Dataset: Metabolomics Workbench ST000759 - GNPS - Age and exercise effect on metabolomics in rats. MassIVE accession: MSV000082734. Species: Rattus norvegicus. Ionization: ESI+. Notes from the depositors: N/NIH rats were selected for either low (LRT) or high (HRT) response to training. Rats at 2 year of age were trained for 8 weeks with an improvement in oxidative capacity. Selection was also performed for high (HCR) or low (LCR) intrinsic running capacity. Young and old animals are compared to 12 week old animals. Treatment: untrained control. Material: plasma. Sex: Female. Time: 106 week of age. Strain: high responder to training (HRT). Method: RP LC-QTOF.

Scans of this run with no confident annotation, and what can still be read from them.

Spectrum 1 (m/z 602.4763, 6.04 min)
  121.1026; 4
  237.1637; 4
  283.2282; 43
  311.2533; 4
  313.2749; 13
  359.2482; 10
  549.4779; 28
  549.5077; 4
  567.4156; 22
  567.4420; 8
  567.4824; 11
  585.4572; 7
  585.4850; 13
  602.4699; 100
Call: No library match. No formula scored well. Neutral losses: H2O + NH3 to 567.4420.

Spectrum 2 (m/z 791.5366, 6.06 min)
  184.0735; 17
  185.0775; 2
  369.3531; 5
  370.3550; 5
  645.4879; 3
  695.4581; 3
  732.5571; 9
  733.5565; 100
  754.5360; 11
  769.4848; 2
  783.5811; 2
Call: Best ion formula, uncertain: C43H78NNaO8P+. What was isolated is the M+1 isotope of that ion.

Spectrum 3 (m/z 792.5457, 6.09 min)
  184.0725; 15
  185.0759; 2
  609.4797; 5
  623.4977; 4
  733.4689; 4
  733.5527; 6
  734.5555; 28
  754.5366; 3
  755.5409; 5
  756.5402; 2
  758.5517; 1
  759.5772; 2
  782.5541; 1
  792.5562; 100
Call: Best ion formula, uncertain: C45H79NO8P+.

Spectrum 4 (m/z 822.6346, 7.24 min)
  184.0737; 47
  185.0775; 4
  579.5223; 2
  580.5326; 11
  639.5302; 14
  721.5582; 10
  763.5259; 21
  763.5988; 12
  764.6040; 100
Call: Best ion formula, uncertain: C48H89NO7P+.

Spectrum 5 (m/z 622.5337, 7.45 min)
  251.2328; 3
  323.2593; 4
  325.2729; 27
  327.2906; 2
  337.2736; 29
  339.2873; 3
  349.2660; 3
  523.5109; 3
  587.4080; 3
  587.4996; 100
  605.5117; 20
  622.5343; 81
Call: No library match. No formula scored well. Neutral losses: NH3 to 605.5117, H2O + NH3 to 587.4996.

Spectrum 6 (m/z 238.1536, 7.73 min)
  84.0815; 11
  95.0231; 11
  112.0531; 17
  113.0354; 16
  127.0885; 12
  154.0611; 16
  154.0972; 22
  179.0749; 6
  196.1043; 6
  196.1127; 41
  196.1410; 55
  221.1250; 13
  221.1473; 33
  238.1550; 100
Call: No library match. No formula scored well. By mass alone: 154.0972 C7H12N3O+, 154.0611 C6H8N3O2+, 84.0815 C5H10N+. Often a marker: 84.0815 (lysine or pipecolate immonium); isomers are possible.

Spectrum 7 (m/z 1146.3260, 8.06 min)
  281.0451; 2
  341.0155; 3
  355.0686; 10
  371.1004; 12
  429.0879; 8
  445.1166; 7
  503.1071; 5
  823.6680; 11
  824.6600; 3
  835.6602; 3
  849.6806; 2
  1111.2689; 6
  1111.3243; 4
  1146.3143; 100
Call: Likely siloxane background ion. A better scan would help confirm this. Confidence 0.93.

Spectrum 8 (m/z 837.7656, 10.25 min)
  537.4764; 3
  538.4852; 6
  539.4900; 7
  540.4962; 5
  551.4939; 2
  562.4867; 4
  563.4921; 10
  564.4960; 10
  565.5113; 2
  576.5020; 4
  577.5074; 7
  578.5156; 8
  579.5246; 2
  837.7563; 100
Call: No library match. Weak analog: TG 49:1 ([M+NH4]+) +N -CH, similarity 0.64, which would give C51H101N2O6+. No formula scored well.
